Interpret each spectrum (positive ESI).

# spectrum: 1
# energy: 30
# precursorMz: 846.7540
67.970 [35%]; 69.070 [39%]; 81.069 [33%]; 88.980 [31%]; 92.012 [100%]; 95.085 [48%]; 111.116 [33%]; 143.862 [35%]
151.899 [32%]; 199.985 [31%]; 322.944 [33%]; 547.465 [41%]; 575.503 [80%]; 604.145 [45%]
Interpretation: Best ion formula, uncertain: C53H100NO6+. Likely class: Glycerolipids. (p = 0.84). RT = 1847 s.
Peak assignments: 575.503 = C37H67O4+; 111.116 = C8H15+; 95.085 = C7H11+; 81.069 = C6H9+; 69.070 = C5H9+

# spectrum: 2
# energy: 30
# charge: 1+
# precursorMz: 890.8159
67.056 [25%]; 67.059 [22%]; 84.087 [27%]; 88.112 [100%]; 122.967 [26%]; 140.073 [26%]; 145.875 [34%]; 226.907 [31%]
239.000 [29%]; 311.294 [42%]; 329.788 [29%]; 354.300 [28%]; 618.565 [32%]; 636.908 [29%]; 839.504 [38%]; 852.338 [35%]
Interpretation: Best ion formula, uncertain: C56H108NO6+. Much of the strong signal is not assigned to this ion. RT = 1863 s

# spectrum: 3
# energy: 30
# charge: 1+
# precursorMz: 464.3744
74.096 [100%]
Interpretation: Best ion formula, uncertain: C28H50NO4+. (p = 0.78). RT = 1810 s.
Peak assignments: 74.096 = C4H12N+

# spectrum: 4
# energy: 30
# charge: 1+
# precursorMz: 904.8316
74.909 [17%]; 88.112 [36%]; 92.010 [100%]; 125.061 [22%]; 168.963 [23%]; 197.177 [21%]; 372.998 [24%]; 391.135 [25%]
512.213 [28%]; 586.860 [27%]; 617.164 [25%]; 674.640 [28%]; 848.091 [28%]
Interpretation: Best ion formula, uncertain: C57H110NO6+. RT = 1841 s

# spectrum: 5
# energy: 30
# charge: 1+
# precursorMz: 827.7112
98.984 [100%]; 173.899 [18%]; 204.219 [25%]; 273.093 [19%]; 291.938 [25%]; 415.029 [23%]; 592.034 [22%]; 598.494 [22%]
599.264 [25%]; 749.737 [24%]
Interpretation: Ion formula C51H96NaO6+; adduct and structure open. Another ion of the same compound would help confirm this. Much of the strong signal is not assigned to this ion. RT = 1752 s

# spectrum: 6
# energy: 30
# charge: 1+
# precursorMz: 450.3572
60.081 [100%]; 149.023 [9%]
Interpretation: Best ion formula, uncertain: C27H48NO4+. A better scan would help confirm this. (p = 0.87). RT = 1803 s.
Peak assignments: 149.023 = C8H5O3+; 60.081 = C3H10N+

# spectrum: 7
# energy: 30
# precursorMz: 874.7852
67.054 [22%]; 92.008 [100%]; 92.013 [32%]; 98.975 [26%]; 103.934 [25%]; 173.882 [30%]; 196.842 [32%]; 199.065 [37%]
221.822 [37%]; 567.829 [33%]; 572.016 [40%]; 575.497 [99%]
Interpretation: Best ion formula, uncertain: C55H104NO6+. Much of the strong signal is not assigned to this ion. RT = 1742 s

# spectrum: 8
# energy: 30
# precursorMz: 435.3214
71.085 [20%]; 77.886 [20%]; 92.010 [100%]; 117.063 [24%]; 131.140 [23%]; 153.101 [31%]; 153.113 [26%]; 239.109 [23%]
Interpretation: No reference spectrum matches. No formula scored well. Small ions: 153.113 C7H13N4+, 71.085 C5H11+. RT = 1782 s

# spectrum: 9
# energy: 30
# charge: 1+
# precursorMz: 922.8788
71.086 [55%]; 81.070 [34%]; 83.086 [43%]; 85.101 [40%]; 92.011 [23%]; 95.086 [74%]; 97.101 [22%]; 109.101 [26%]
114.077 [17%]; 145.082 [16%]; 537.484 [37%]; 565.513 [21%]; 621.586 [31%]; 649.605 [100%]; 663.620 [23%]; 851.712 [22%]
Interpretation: Ion formula C58H116NO6+; adduct and structure open. Likely class: Glycerolipids. (p = 0.99). RT = 1755 s.
Peak assignments: 109.101 = C8H13+; 97.101 = C7H13+; 95.086 = C7H11+; 85.101 = C6H13+; 83.086 = C6H11+; 81.070 = C6H9+; 71.086 = C5H11+

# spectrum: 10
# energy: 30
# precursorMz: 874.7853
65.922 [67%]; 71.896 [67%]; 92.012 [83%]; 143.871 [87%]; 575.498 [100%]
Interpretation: Best ion formula, uncertain: C55H104NO6+. Much of the strong signal is not assigned to this ion. RT = 1781 s

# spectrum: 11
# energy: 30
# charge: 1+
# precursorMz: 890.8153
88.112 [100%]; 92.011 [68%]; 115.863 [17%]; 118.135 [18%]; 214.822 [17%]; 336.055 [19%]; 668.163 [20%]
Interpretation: Best ion formula, uncertain: C56H108NO6+. (p = 0.81). RT = 1841 s

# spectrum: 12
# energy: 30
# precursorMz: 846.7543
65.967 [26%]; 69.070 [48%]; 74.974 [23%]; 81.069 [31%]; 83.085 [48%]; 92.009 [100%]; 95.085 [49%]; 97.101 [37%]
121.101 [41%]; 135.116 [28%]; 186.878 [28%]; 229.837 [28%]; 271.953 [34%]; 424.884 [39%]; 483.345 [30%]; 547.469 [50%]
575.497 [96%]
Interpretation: Best ion formula, uncertain: C53H100NO6+. Much of the strong signal is not assigned to this ion. RT = 1781 s

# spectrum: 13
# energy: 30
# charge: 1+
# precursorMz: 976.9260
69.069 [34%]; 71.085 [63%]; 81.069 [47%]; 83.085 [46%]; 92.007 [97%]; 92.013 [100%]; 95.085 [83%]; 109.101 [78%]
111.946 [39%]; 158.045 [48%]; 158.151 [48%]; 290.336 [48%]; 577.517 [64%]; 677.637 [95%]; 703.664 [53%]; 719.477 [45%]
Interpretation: Best ion formula, uncertain: C62H122NO6+. Likely class: Glycerolipids. (p = 0.89). RT = 1799 s.
Peak assignments: 577.517 = C37H69O4+; 158.045 = C6H8NO4+; 109.101 = C8H13+; 95.085 = C7H11+; 83.085 = C6H11+; 81.069 = C6H9+; 71.085 = C5H11+; 69.069 = C5H9+

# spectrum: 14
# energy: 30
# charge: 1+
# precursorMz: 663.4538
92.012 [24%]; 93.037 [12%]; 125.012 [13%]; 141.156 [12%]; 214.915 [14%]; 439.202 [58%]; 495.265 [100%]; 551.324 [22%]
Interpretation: Ion formula C42H64O4P+; adduct and structure open. A better scan would help confirm this. (p = 0.96). RT = 1761 s.
Candidates for C42H63O4P [M+H]+, with the chance of each: 0.33 Tris(2,4-di-tert-butylphenyl)phosphate, CC(C)(C)c1ccc(OP(=O)(Oc2ccc(C(C)(C)C)cc2C(C)(C)C)Oc2ccc(C(C)(C)C)cc2C(C)(C)C)c(C(C)(C)C)c1; 0.05 tris(2,3-ditert-butylphenyl) phosphate, CC(C)(C)c1cccc(OP(=O)(Oc2cccc(C(C)(C)C)c2C(C)(C)C)Oc2cccc(C(C)(C)C)c2C(C)(C)C)c1C(C)(C)C; 0.05 tris(2,6-ditert-butylphenyl) phosphate, CC(C)(C)c1cccc(C(C)(C)C)c1OP(=O)(Oc1c(C(C)(C)C)cccc1C(C)(C)C)Oc1c(C(C)(C)C)cccc1C(C)(C)C; 0.03 tris(2,5-ditert-butylphenyl) phosphate, CC(C)(C)c1ccc(C(C)(C)C)c(OP(=O)(Oc2cc(C(C)(C)C)ccc2C(C)(C)C)Oc2cc(C(C)(C)C)ccc2C(C)(C)C)c1; 0.54 something else
Peak assignments: 495.265 = C30H40O4P+; 439.202 = C26H32O4P+

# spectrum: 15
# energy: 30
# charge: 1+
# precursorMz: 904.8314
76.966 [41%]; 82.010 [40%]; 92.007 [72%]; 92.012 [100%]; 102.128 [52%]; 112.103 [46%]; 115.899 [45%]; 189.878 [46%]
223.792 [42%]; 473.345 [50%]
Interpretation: Best ion formula, uncertain: C57H110NO6+. Much of the strong signal is not assigned to this ion. RT = 1864 s

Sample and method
Sample origin: Mus musculus
Instrument: Thermo Q Exactive Orbitrap
Treatment: even-chain fatty acid mix (FA 16:0, FA 16:1(9Z))
Time: 96 h
Dose: 100 uM
Genotype: wild type
Strain: 3T3-L1
Material: differentiated adipocytes (cultured cells)
Dataset: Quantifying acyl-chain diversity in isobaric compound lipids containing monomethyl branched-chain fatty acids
